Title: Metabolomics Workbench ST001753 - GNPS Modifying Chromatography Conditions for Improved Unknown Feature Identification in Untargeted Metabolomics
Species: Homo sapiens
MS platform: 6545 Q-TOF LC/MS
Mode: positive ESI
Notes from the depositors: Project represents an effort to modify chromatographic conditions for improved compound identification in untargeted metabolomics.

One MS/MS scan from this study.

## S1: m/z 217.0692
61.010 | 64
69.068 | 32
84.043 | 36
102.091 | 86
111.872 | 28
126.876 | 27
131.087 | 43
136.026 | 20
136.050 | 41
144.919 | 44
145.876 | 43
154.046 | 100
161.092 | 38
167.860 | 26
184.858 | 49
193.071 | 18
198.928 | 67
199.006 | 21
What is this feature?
Formula: undetermined. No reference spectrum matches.
